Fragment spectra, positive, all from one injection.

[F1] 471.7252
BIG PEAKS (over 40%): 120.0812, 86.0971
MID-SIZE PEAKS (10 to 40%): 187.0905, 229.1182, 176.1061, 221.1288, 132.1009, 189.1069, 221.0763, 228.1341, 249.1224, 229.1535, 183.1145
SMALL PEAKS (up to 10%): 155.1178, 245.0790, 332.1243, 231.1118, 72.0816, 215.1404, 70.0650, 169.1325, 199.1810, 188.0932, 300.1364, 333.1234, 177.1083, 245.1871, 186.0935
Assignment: Fragments with one fitting formula: 155.1178 C8H15N2O+, 120.0812 C8H10N+, 70.0650 C4H8N+. Commonly read as 120.0812 (phenylalanine immonium), though other structures fit. tR 238 s.

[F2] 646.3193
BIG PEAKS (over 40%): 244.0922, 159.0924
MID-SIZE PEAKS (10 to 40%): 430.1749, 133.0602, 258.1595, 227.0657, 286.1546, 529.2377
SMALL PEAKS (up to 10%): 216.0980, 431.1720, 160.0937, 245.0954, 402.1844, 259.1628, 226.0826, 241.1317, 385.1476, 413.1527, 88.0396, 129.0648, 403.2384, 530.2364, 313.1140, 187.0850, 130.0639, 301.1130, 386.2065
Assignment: Ion formula probably C30H44N7O9+. tR 238 s.
Fragment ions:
  m/z 431.1720 C23H27O8+
  m/z 430.1749 C22H26N2O7+•
  m/z 385.1476 C14H21N6O7+
  m/z 286.1546 C16H20N3O2+
  m/z 258.1595 C15H20N3O+
  m/z 244.0922 C9H14N3O5+
  m/z 227.0657 C9H11N2O5+
  m/z 226.0826 C9H12N3O4+
  m/z 216.0980 C8H14N3O4+
  m/z 159.0924 C10H11N2+
  m/z 133.0602 C4H9N2O3+
Possible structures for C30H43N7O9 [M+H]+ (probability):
  CCC(C)C(NC(=O)C(CC(N)=O)NC(=O)C(CC(=O)O)NC(=O)C(Cc1c[nH]c2ccccc12)NC(=O)C(N)C(C)C)C(=O)O (12%)
  CC(C)C(N)C(=O)NC(Cc1c[nH]c2ccccc12)C(=O)NC(C(=O)NC(CC(N)=O)C(=O)NC(CCC(=O)O)C(=O)O)C(C)C (in silico) (4%)
  CCCC(NC(=O)C(N)C(C)C)C(=O)NC(Cc1c[nH]c2ccccc12)C(=O)NC(CCC(N)=O)C(=O)NC(CC(=O)O)C(=O)O (in silico) (3%)
  not listed (81%)

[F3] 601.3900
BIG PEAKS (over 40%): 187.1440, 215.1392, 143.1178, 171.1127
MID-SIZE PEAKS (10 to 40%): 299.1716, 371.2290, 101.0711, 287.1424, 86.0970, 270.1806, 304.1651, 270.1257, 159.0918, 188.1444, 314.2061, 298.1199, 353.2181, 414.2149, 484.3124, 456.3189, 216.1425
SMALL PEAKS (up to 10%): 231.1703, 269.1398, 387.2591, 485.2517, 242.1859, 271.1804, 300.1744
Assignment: Tentatively CCC(C)C(NC(=O)C(N)C(C)O)C(=O)NCC(=O)NC(CC(C)C)C(=O)NC(C(=O)NC(C(=O)O)C(C)C)C(C)C or a related isomer (C28H52N6O8, [M+H]+). tR 247 s.
Fragment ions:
  m/z 484.3124 C23H42N5O6+
  m/z 456.3189 C22H42N5O5+
  m/z 371.2290 C17H31N4O5+
  m/z 314.2061 C13H26N6O3+•
  m/z 304.1651 C16H22N3O3+
  m/z 299.1716 C13H23N4O4+
  m/z 271.1804 C17H23N2O+
  m/z 270.1806 C13H24N3O3+
  m/z 270.1257 C17H18O3+•
  m/z 269.1398 C15H17N4O+
  m/z 242.1859 C12H24N3O2+
  m/z 231.1703 C11H23N2O3+
  m/z 215.1392 C10H19N2O3+
  m/z 187.1440 C9H19N2O2+
  m/z 171.1127 C8H15N2O2+
  m/z 159.0918 C10H11N2+
  m/z 143.1178 C7H15N2O+
  m/z 101.0711 C4H9N2O+
  m/z 86.0970 C5H12N+

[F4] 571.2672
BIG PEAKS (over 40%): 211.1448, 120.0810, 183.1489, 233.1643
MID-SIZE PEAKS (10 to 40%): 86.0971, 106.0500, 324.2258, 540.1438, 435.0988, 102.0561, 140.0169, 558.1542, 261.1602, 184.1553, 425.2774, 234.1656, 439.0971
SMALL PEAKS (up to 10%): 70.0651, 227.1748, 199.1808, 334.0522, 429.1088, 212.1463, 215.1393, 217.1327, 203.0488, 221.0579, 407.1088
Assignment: Fragments with one fitting formula: 120.0810 C8H10N+, 106.0500 C3H8NO3+, 70.0651 C4H8N+. Commonly read as 120.0810 (phenylalanine immonium), though other structures fit. tR 252 s.

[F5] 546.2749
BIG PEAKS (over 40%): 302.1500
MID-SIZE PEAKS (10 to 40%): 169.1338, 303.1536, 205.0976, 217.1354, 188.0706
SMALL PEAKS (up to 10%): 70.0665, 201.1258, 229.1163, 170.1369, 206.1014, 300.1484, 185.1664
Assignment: Ion C27H40N5O5S+, likely [M+H]+ of C27H39N5O5S; structure open. tR 253 s.
Fragment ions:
  m/z 205.0976 C11H13N2O2+
  m/z 188.0706 C11H10NO2+
  m/z 169.1338 C9H17N2O+
Possible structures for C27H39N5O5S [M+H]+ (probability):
  CCC(C)C(N)C(=O)NC(CCSC)C(=O)N1CCCC1C(=O)NC(Cc1c[nH]c2ccccc12)C(=O)O (in silico) (5%)
  CCC(C)C(NC(=O)C(N)CCSC)C(=O)N1CCCC1C(=O)NC(Cc1c[nH]c2ccccc12)C(=O)O (in silico) (5%)
  CSCCC(N)C(=O)NC(CC(C)C)C(=O)N1CCCC1C(=O)NC(Cc1c[nH]c2ccccc12)C(=O)O (in silico) (4%)
  CSCCC(NC(=O)C(N)CC(C)C)C(=O)N1CCCC1C(=O)NC(Cc1c[nH]c2ccccc12)C(=O)O (in silico) (3%)
  not listed (83%)

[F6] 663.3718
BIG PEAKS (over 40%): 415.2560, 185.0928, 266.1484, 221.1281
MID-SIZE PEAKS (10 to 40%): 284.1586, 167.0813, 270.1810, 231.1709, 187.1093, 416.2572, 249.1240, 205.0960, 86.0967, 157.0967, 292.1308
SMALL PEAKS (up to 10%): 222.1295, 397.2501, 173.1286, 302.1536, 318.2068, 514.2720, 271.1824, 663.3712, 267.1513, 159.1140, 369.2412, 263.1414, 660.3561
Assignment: Ion formula probably C32H51N6O9+. This scan alone may not settle the call. tR 253 s.
Fragment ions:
  m/z 663.3712 C32H51N6O9+ precursor
  m/z 514.2720 C31H36N3O4+
  m/z 415.2560 C19H35N4O6+
  m/z 397.2501 C24H33N2O3+
  m/z 318.2068 C19H28NO3+
  m/z 302.1536 C21H20NO+
  m/z 292.1308 C16H20O5+•
  m/z 270.1810 C13H24N3O3+
  m/z 249.1240 C13H17N2O3+
  m/z 231.1709 C11H23N2O3+
  m/z 221.1281 C12H17N2O2+
  m/z 205.0960 C9H11N5O+•
  m/z 185.0928 C8H13N2O3+
  m/z 173.1286 C8H17N2O2+
  m/z 167.0813 C8H11N2O2+
  m/z 159.1140 C7H15N2O2+
  m/z 157.0967 C7H13N2O2+
  m/z 86.0967 C5H12N+

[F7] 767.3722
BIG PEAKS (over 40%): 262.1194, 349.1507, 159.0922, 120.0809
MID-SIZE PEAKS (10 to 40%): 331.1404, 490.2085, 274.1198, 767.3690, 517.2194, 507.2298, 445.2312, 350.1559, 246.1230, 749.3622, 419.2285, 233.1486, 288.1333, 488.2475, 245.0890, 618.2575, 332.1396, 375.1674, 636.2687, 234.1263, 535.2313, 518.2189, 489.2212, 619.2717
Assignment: Ion formula probably C37H51N8O10+. tR 254 s.
Fragment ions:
  m/z 767.3690 C37H51N8O10+ precursor
  m/z 749.3622 C37H49N8O9+
  m/z 619.2717 C28H39N6O10+
  m/z 618.2575 C32H36N5O8+
  m/z 518.2189 C30H32NO7+
  m/z 507.2298 C21H31N8O7+
  m/z 488.2475 C19H34N7O8+
  m/z 332.1396 C20H18N3O2+
  m/z 331.1404 C16H19N4O4+
  m/z 288.1333 C13H16N6O2+•
  m/z 274.1198 C14H16N3O3+
  m/z 262.1194 C13H16N3O3+
  m/z 234.1263 C14H18O3+•
  m/z 159.0922 C10H11N2+
  m/z 120.0809 C8H10N+

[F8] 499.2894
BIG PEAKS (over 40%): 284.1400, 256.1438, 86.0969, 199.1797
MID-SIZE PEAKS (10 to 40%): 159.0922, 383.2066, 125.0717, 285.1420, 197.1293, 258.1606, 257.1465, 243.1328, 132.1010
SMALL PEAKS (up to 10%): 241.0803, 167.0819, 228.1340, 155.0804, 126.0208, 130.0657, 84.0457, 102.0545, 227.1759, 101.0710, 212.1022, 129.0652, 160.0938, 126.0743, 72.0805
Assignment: Fragments with one fitting formula: 167.0819 C8H11N2O2+, 159.0922 C10H11N2+, 130.0657 C9H8N+, 102.0545 C4H8NO2+, 101.0710 C4H9N2O+, 86.0969 C5H12N+. Commonly read as 159.0922 (tryptophan immonium), 86.0969 (leucine or isoleucine immonium), though other structures fit. tR 281 s.

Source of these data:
Sample origin: Acinonyx jubatus
Acquired on: maXis
Run details: time: Pre-transition; material: feces; method: C18 positive ESI maXis; treatment: diet change to new meat diet; health: healthy
Study: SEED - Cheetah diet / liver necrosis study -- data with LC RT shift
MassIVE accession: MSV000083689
